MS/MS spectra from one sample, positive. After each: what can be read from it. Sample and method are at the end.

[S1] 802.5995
184.0728 (I=25) C5H15NO4P+
784.5865 (I=100) C44H83NO8P+ loss of H2O
802.5960 (I=47) C44H85NO9P+ (precursor)
What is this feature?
Tentatively the lipid PC 36:2;O (C44H84NO9P, [M+H]+). Estimated probability 0.76. RT 5.2 min.

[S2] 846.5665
663.4963 (I=13)
787.4892 (I=24) C43H73NaO9P+ loss of C3H9N
843.8229 (I=1)
846.5638 (I=100) C46H82NNaO9P+ (precursor)
Which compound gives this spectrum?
Probably PC 38:5;O, C46H82NO9P, as [M+Na]+. Estimated probability 0.87. RT 5.2 min.

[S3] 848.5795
184.0724 (I=1)
665.5112 (I=15)
789.5044 (I=22) C43H75NaO9P+ loss of C3H9N
830.5690 (I=2) C46H82NNaO8P+ loss of H2O
848.5784 (I=100) C46H84NNaO9P+ (precursor)
What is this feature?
Probably PC 38:4;O, C46H84NO9P, as [M+Na]+. Estimated probability 0.88. RT 5.3 min.

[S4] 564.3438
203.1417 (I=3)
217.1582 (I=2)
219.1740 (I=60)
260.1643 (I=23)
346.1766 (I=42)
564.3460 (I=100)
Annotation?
Tentative formulas, best first: C31H51NO6P+ (score 0.14, explains 92%). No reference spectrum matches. RT 5.3 min.

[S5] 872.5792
689.5143 (I=15)
813.5078 (I=22) C45H75NaO9P+ loss of C3H9N
869.7703 (I=1)
872.5823 (I=100) C48H84NNaO9P+ (precursor)
What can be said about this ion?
Probably PC 40:6;O, C48H84NO9P, as [M+Na]+. Estimated probability 0.83. RT 5.3 min.

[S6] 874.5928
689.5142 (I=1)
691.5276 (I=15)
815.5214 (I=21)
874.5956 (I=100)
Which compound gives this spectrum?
Tentatively the lipid PC 40:6;O (C48H84NO9P, [M+Na]+). What was isolated is the M+2 isotope of that ion. Estimated probability 0.67. RT 5.3 min.

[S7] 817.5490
163.1103 (I=2)
179.1049 (I=3)
217.1577 (I=17) C15H21O+
219.1734 (I=78) C15H23O+
260.1647 (I=6) C16H22NO2+
346.1753 (I=18) C18H24N3O4+
508.2841 (I=2)
564.3430 (I=55) C33H46N3O5+
576.2684 (I=2)
632.3351 (I=18) C36H46N3O7+ loss of C12H27N
688.3961 (I=21) C40H54N3O7+ loss of C8H19N
744.4606 (I=12) C44H62N3O7+ loss of C4H11N
782.5111 (I=20) C48H68N3O6+ loss of H2O + NH3
799.5972 (I=2)
817.5475 (I=100) C48H73N4O7+ (precursor)
Best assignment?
C48H73N4O7+; most likely C48H69N3O7 as [M+NH4]+. No structure assigned. Class: Benzene and substituted derivatives. Estimated probability 0.74. RT 5.3 min.
Chance of each structure for C48H69N3O7 [M+NH4]+: CC(C)(C)c1cc(Cn2c(=O)n(Cc3cc(C(C)(C)C)c(O)c(C(C)(C)C)c3)c(=O)n(C(O)c3cc(C(C)(C)C)c(O)c(C(C)(C)C)c3)c2=O)cc(C(C)(C)C)c1O (in silico), p=0.12; CC(C)(C)c1cc(Cn2c(=O)n(Cc3cc(C(C)(C)C)c(O)c(C(C)(C)C)c3)c(=O)n(Cc3cc(C(C)(C)C)c(O)c(C(C)(C)CO)c3)c2=O)cc(C(C)(C)C)c1O (in silico), p=0.04; none of these, p=0.84

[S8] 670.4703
119.0853 (I=29) C9H11+
385.2952 (I=4)
519.3676 (I=4)
653.4413 (I=100) C40H61O7+ loss of NH3
670.4666 (I=29) C40H64NO7+ (precursor)
What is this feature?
C40H64NO7+; most likely C40H60O7 as [M+NH4]+. No structure assigned. Estimated probability 0.78. RT 5.4 min.
Chance of each structure for C40H60O7 [M+NH4]+: CCCCCCCCCCCCCCCCCC(=O)OCC(O)C1OC(c2ccc(C)cc2)OC2COC(c3ccc(C)cc3)OC21, p=0.30; CCCCCCCCCCCCCCCCCC(=O)OCC(O)C1OC(c2ccc(C)c(C)c2)OC2COC(c3ccccc3)OC21 (in silico), p=0.03; CCCCCCCCCCCCCCCC(=O)OCC(O)C1OC(c2ccc(CC)cc2)OC2COC(c3ccc(CC)cc3)OC21 (in silico), p=0.03; none of these, p=0.64

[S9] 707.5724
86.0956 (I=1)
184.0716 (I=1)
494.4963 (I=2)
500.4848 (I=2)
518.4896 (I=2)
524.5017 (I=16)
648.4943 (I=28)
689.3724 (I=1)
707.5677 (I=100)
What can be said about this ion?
Mass differences fit C3H9N to 648.4943. Tentative formulas, best first: C45H75N2O4+ (score 0.16, explains 95%); C38H80N2O7P+ (score 0.10, explains 95%). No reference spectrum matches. RT 5.4 min.

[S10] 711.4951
59.0620 (I=6)
528.4751 (I=10) C35H62NO2+ loss of C7H5NO5
652.4692 (I=15)
653.4462 (I=1)
709.1945 (I=1)
709.2204 (I=1)
711.4965 (I=100) C42H67N2O7+ (precursor)
What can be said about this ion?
Best ion formula, uncertain: C42H67N2O7+. This ion alone may not settle the call. Estimated probability 0.83. RT 5.4 min.

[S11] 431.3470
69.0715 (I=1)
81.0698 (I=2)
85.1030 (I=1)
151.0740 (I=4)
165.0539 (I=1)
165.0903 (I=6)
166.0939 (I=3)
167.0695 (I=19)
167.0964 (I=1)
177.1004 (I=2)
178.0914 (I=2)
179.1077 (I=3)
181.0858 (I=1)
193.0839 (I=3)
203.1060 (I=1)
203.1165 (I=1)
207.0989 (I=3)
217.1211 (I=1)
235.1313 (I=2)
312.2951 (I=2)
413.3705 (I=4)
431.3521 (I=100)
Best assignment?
By mass alone: 81.0698 C6H9+. Tentative formulas, best first: C23H47N2O5+ (score 0.36, explains 70%). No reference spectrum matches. RT 5.4 min.

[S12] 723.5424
146.9810 (I=1)
540.4759 (I=24)
664.4692 (I=34) C36H68NNaO6P+ loss of C3H9N
721.2140 (I=1)
723.5432 (I=100) C39H77N2NaO6P+ (precursor)
Identity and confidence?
Tentatively the lipid SM 34:2;O2 (C39H77N2O6P, [M+Na]+). Estimated probability 0.55. RT 5.5 min.

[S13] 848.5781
665.5113 (I=15)
789.5057 (I=25) C43H75NaO9P+ loss of C3H9N
845.8435 (I=1)
848.5796 (I=100) C46H84NNaO9P+ (precursor)
Annotation?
Probably PC 38:4;O, C46H84NO9P, as [M+Na]+. Estimated probability 0.88. RT 5.6 min.

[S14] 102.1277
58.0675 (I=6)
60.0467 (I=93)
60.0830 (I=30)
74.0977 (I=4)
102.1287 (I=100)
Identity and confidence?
Best ion formula, uncertain: C6H16N+. RT 5.6 min.

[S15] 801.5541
203.1431 (I=5) C14H19O+
219.1743 (I=100) C15H23O+
728.4650 (I=5) C44H62N3O6+ loss of C4H11N
784.5291 (I=27) C48H70N3O6+ loss of NH3
801.5549 (I=57) C48H73N4O6+ (precursor)
What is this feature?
Tentatively Irganox 3114, CC(C)(C)c1cc(Cn2c(=O)n(Cc3cc(C(C)(C)C)c(O)c(C(C)(C)C)c3)c(=O)n(Cc3cc(C(C)(C)C)c(O)c(C(C)(C)C)c3)c2=O)cc(C(C)(C)C)c1O (C48H69N3O6, [M+NH4]+). Class: Benzene and substituted derivatives. Estimated probability 0.66. RT 5.6 min.
Chance of each structure for C48H69N3O6 [M+NH4]+: Irganox 3114, CC(C)(C)c1cc(Cn2c(=O)n(Cc3cc(C(C)(C)C)c(O)c(C(C)(C)C)c3)c(=O)n(Cc3cc(C(C)(C)C)c(O)c(C(C)(C)C)c3)c2=O)cc(C(C)(C)C)c1O, p=0.66; none of these, p=0.34

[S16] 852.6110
184.0729 (I=26) C5H15NO4P+
806.5114 (I=2)
834.6024 (I=100) C48H85NO8P+ loss of H2O
852.6116 (I=85) C48H87NO9P+ (precursor)
What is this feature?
Tentatively the lipid PC 40:5;O (C48H86NO9P, [M+H]+). A better scan would help confirm this. Estimated probability 0.67. RT 5.6 min.

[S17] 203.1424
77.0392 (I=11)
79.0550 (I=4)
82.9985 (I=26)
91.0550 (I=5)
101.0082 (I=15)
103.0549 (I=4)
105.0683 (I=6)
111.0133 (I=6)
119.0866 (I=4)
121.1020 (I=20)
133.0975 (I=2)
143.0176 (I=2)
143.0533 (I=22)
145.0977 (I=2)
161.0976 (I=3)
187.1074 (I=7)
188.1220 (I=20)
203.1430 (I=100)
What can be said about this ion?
Ion formula C14H19O+; adduct and structure open. May be an in-source fragment. RT 5.6 min.

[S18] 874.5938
690.5169 (I=1)
691.5279 (I=12)
815.5197 (I=22) C45H77NaO9P+ loss of C3H9N
874.5952 (I=100) C48H86NNaO9P+ (precursor)
Which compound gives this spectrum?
Tentatively the lipid PC 40:5;O (C48H86NO9P, [M+Na]+). Estimated probability 0.68. RT 5.7 min.

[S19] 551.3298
327.0776 (I=25) C18H16O4P+
383.1400 (I=40) C22H24O4P+ loss of C12H24
439.2035 (I=100) C26H32O4P+ loss of C8H16
495.2665 (I=62) C30H40O4P+ loss of C4H8
551.3306 (I=86) C34H48O4P+ (precursor)
Best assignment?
Tentatively bis(2,4-ditert-butylphenyl) phenyl phosphate, CC(C)(C)c1ccc(OP(=O)(Oc2ccccc2)Oc2ccc(C(C)(C)C)cc2C(C)(C)C)c(C(C)(C)C)c1 (C34H47O4P, [M+H]+). Class: Organic phosphoric acids and derivatives. Estimated probability 0.55. RT 5.7 min.
Chance of each structure for C34H47O4P [M+H]+: bis(2,4-ditert-butylphenyl) phenyl phosphate, CC(C)(C)c1ccc(OP(=O)(Oc2ccccc2)Oc2ccc(C(C)(C)C)cc2C(C)(C)C)c(C(C)(C)C)c1, p=0.55; none of these, p=0.45

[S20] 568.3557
327.0783 (I=11) C18H16O4P+
383.1400 (I=21) C22H24O4P+ loss of C12H27N
439.2025 (I=59) C26H32O4P+ loss of C8H19N
495.2656 (I=40) C30H40O4P+ loss of C4H11N
551.3276 (I=100) C34H48O4P+ loss of NH3
568.3521 (I=10) C34H51NO4P+ (precursor)
Best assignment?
C34H51NO4P+; most likely C34H47O4P as [M+NH4]+. No structure assigned. Estimated probability 0.90. RT 5.7 min.
Chance of each structure for C34H47O4P [M+NH4]+: bis(2,4-ditert-butylphenyl) phenyl phosphate, CC(C)(C)c1ccc(OP(=O)(Oc2ccccc2)Oc2ccc(C(C)(C)C)cc2C(C)(C)C)c(C(C)(C)C)c1, p=0.22; CC(C)(C)c1ccc(OP(=O)(Oc2ccc(C(C)(C)C)cc2)Oc2ccc(C(C)(C)C)cc2C(C)(C)C)cc1 (in silico), p=0.12; none of these, p=0.66

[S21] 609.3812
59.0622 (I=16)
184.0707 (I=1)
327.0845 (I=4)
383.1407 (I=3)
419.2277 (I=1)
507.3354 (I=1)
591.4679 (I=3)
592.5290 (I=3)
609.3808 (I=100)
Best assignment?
Best ion formula, uncertain: C36H54N2O4P+. This ion alone may not settle the call. RT 5.7 min.

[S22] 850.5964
184.0728 (I=15) C5H15NO4P+
666.5178 (I=1)
667.5190 (I=6)
790.5190 (I=2)
791.5142 (I=11) C45H76O9P+ loss of C3H9N
832.5876 (I=48) C48H83NO8P+ loss of H2O
850.5935 (I=100) C48H85NO9P+ (precursor)
Best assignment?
Probably PC 40:6;O, C48H84NO9P, as [M+H]+. Estimated probability 0.84. RT 5.7 min.

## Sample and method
This injection: run type: pooled QC
Data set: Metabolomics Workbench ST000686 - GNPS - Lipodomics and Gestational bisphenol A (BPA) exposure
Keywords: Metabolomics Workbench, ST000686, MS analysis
